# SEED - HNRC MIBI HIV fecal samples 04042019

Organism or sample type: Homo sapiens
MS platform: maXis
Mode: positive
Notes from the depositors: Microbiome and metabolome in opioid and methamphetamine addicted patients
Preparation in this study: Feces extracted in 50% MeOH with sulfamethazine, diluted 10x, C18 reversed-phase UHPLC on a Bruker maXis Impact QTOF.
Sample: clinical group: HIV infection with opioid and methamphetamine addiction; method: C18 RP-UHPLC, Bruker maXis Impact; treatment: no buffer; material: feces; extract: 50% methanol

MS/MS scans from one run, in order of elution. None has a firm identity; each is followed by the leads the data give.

MsmsSpectrum(id="S1", selected_ion_mz=399.2282, rt_sec=269, mz_values=[93.068, 105.069, 107.050, 107.087, 108.080, 109.083, 126.091, 133.102, 149.096, 150.093, 161.096, 166.087, 167.087, 168.102, 169.105, 180.103, 187.111, 192.106, 199.148, 200.128, 217.122, 245.155, 274.140, 275.174, 293.184, 294.190, 299.196, 318.241, 348.288, 364.249, 365.318, 366.305, 383.330, 384.312, 396.328, 397.326], intensity_values=[56, 47, 344, 47, 123, 66, 82, 42, 69, 145, 47, 73, 45, 999, 191, 128, 56, 45, 43, 141, 74, 42, 67, 72, 90, 46, 44, 61, 64, 53, 44, 44, 80, 47, 89, 80], ann=["", "C8H9+", "C7H7O+", "C8H11+", "C7H10N+", "", "C7H12NO+", "C10H13+", "C10H13O+", "", "C11H13O+", "C9H12NO2+", "", "C9H14NO2+", "", "C10H14NO2+", "", "", "C15H19+", "C10H18NO3+", "C14H17O2+", "C16H21O2+", "", "", "", "", "C15H27N2O4+", "", "", "", "", "", "", "", "", ""])
Ion C23H31N2O4+, likely [M+H]+ of C23H30N2O4; structure open. (p = 0.79)

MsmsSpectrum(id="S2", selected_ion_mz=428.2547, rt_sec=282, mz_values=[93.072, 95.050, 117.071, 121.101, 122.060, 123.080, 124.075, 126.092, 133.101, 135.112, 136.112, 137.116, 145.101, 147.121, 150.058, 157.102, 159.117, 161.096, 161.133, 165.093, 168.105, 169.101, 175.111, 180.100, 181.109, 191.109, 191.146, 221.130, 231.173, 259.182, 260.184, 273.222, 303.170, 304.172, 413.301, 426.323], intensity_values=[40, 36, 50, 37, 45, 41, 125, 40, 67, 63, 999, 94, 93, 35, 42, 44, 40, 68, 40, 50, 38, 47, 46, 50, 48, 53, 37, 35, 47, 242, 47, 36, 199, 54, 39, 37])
Low-mass fragments fit 145.101 C11H13+, 136.112 C9H14N+, 133.101 C10H13+.

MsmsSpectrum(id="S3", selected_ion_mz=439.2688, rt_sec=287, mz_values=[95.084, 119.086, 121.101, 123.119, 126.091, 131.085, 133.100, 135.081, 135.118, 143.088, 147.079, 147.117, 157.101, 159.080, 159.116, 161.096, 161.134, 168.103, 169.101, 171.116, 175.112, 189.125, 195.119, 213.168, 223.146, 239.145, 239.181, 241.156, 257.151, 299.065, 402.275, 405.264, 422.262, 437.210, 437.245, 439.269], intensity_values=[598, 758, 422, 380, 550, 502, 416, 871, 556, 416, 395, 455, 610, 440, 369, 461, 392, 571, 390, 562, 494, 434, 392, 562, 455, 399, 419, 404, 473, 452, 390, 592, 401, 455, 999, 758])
Best ion formula, uncertain: C24H39O7+.

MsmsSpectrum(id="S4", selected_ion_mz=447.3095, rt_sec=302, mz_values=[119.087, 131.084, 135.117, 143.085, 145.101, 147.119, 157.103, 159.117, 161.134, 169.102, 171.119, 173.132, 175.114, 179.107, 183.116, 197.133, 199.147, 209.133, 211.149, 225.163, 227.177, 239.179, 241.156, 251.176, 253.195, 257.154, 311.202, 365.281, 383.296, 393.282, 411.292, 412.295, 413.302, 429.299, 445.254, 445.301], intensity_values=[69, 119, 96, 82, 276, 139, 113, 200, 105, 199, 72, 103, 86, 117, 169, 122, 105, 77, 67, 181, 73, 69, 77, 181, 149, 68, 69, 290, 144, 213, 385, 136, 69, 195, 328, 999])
Best ion formula, uncertain: C27H43O5+.

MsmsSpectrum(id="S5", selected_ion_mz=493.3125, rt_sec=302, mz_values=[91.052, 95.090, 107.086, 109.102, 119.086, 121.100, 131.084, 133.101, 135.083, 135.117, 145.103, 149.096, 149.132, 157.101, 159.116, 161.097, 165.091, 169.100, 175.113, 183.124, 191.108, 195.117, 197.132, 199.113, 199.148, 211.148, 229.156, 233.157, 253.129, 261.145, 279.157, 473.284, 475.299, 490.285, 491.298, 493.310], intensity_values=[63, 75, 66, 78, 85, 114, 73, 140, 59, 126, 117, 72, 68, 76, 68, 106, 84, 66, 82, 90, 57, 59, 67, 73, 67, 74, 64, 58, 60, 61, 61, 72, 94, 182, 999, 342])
Low-mass fragments fit 157.101 C12H13+, 149.132 C11H17+, 135.117 C10H15+, 119.086 C9H11+, 109.102 C8H13+, 107.086 C8H11+.

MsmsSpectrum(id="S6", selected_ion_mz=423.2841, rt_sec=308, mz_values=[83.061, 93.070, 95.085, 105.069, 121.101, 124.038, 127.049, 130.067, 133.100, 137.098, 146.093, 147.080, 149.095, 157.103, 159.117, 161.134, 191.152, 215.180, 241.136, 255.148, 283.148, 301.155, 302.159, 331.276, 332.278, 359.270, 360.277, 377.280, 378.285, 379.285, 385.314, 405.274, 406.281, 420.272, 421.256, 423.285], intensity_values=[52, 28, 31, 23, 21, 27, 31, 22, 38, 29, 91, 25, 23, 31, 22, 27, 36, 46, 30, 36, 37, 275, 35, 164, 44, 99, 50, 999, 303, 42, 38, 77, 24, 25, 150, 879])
Precursor loses CH2O2 to 377.280. Low-mass fragments fit 83.061 C4H7N2+.

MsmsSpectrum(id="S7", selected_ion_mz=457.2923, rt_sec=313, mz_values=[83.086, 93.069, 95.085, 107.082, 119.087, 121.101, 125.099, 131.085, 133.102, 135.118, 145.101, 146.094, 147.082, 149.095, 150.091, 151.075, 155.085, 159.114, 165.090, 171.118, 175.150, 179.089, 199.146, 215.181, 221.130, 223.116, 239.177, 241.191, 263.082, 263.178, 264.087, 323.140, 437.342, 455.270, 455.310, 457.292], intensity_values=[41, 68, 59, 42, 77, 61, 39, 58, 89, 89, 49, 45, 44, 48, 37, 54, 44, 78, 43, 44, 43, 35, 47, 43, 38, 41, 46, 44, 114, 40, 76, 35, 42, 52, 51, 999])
Composition C26H42NaO5+; not identified further. This ion alone may not settle the call.

MsmsSpectrum(id="S8", selected_ion_mz=619.3462, rt_sec=314, mz_values=[148.074, 149.077, 168.005, 180.102, 202.084, 203.088, 269.937, 274.933, 283.178, 289.944, 290.928, 311.948, 313.153, 315.168, 316.172, 317.172, 327.168, 328.171, 331.955, 333.956, 351.959, 353.956, 393.971, 413.977, 415.973, 416.956, 455.988, 457.987, 475.995, 477.989, 478.989, 540.007, 541.003, 558.015, 616.426, 619.348], intensity_values=[110, 15, 16, 50, 646, 67, 17, 16, 19, 31, 17, 21, 17, 999, 194, 27, 301, 64, 45, 21, 44, 20, 83, 46, 62, 15, 117, 34, 100, 133, 19, 462, 25, 127, 19, 226], ann=["C7H11NNaO+", "", "", "C10H14NO2+", "C10H13NNaO2+", "", "", "", "", "", "", "", "", "C16H24N2NaO3+", "", "", "", "", "", "", "", "", "", "", "", "", "", "", "", "", "", "", "", "", "", "C33H48N4NaO6+ (precursor)"])
[M+Na]+ of C33H48N4O6, probably Stercobilinogen, CCC1C(=O)NC(Cc2[nH]c(Cc3[nH]c(CC4NC(=O)C(C)C4CC)c(C)c3CCC(=O)O)c(CCC(=O)O)c2C)C1C. (p = 0.71).
Structure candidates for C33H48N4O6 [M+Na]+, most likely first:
  Stercobilinogen, CCC1C(=O)NC(Cc2[nH]c(Cc3[nH]c(CC4NC(=O)C(C)C4CC)c(C)c3CCC(=O)O)c(CCC(=O)O)c2C)C1C, p=0.71
  something else, p=0.29

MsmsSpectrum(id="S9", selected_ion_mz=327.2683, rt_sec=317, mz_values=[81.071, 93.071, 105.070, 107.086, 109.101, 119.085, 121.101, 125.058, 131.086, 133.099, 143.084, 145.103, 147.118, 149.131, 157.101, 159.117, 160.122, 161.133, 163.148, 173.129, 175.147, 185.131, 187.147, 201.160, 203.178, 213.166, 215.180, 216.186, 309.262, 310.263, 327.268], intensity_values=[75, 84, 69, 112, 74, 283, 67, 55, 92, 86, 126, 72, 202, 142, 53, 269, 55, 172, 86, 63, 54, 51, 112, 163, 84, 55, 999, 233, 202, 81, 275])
Tentative formulas, best first: C23H35O+ (score 0.91, explains 41%). Under C23H35O+: fragments: 215.180 C16H23+, 163.148 C12H19+, 161.133 C12H17+, 159.117 C12H15+, 157.101 C12H13+, 147.118 C11H15+, 131.086 C10H11+, 121.101 C9H13+, 109.101 C8H13+, 107.086 C8H11+, 105.070 C8H9+.

MsmsSpectrum(id="S10", selected_ion_mz=463.2669, rt_sec=325, mz_values=[93.070, 105.069, 107.085, 109.100, 119.087, 121.101, 133.100, 135.116, 145.100, 147.118, 149.097, 149.132, 151.075, 159.116, 161.099, 161.132, 171.116, 173.093, 173.131, 175.114, 187.148, 189.128, 199.146, 215.180, 233.133, 255.213, 277.109, 295.201, 331.241, 339.269, 357.283, 425.298, 428.313, 461.248, 461.296, 463.266], intensity_values=[90, 85, 75, 109, 99, 158, 196, 174, 117, 166, 114, 106, 113, 154, 78, 102, 88, 75, 101, 90, 124, 80, 122, 88, 83, 83, 90, 79, 85, 100, 165, 86, 195, 243, 212, 999], ann=["C7H9+", "", "C8H11+", "", "C9H11+", "C9H13+", "", "C10H15+", "", "C11H15+", "C10H13O+", "C11H17+", "C9H11O2+", "", "", "C12H17+", "", "C10H14NaO+", "", "", "C14H19+", "C13H17O+", "", "C16H23+", "C18H17+", "", "", "", "", "", "", "", "", "", "", "C24H40NaO7+ (precursor)"])
Composition C24H40NaO7+; not identified further. (p = 0.91)

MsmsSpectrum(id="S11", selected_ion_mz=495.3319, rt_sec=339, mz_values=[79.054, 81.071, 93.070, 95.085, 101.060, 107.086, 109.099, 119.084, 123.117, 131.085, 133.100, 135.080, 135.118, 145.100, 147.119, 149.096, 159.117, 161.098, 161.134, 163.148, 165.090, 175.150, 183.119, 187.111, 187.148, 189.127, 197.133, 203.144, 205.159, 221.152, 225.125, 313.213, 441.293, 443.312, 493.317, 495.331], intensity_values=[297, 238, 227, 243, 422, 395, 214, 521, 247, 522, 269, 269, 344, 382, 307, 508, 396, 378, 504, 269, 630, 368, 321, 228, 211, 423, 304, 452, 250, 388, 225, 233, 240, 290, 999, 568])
Composition C28H47O7+; not identified further.

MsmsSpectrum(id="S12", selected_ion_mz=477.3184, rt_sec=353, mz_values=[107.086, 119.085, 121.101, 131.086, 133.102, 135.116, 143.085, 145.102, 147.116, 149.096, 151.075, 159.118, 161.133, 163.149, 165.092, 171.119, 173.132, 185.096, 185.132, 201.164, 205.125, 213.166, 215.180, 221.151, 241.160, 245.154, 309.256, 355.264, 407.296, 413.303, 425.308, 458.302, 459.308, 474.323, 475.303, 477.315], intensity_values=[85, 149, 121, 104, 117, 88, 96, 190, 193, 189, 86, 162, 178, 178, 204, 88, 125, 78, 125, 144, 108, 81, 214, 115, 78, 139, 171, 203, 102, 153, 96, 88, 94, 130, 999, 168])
Precursor loses CH2O2 + H2O to 413.303. Low-mass fragments fit 165.092 C10H13O2+, 163.149 C12H19+, 161.133 C12H17+, 149.096 C10H13O+, 147.116 C11H15+, 145.102 C11H13+, 133.102 C10H13+, 131.086 C10H11+, 119.085 C9H11+, 107.086 C8H11+.

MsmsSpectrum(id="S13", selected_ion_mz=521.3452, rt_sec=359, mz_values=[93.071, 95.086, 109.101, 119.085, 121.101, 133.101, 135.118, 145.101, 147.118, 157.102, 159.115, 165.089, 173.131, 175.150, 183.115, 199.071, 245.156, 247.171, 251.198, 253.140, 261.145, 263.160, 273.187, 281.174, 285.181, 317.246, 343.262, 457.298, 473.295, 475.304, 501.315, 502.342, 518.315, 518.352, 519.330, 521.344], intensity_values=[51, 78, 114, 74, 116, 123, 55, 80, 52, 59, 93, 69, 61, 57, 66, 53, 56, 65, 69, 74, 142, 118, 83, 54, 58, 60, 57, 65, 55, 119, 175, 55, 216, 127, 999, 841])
Precursor loses C2H6O to 475.304. Low-mass fragments fit 157.102 C12H13+, 145.101 C11H13+, 135.118 C10H15+, 119.085 C9H11+, 109.101 C8H13+, 95.086 C7H11+, 93.071 C7H9+.

MsmsSpectrum(id="S14", selected_ion_mz=483.3088, rt_sec=361, mz_values=[79.056, 91.054, 105.071, 107.085, 119.088, 133.099, 135.118, 145.101, 149.097, 150.100, 151.112, 159.117, 163.149, 189.129, 205.158, 311.236, 333.242, 334.245, 337.273, 340.235, 445.331, 481.308, 483.308], intensity_values=[23, 24, 28, 30, 31, 23, 36, 32, 242, 69, 27, 29, 36, 26, 42, 42, 176, 46, 35, 25, 31, 42, 999], ann=["", "C7H7+", "C8H9+", "", "", "", "C10H15+", "C11H13+", "C10H13O+", "", "C10H15O+", "C12H15+", "C12H19+", "", "C12H22NaO+", "", "", "", "", "", "", "", "C28H44NaO5+ (precursor)"])
Best ion formula, uncertain: C28H44NaO5+. This ion alone may not settle the call. (p = 0.85)

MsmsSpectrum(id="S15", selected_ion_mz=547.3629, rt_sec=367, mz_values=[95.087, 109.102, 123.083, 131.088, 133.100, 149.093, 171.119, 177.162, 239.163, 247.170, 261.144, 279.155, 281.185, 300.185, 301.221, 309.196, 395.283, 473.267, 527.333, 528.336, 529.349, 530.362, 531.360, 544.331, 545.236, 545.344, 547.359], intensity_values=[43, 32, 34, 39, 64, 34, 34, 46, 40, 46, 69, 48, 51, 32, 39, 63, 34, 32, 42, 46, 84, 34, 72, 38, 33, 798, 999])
Best ion formula, uncertain: C30H52NaO7+. This scan alone may not settle the call.

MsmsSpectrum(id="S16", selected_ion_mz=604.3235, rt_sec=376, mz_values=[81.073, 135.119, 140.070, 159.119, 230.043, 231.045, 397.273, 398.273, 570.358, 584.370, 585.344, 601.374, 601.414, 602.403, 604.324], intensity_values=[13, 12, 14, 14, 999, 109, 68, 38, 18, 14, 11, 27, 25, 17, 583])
Tentative formulas, best first: C29H51NO10P+ (score 0.11, explains 62%).
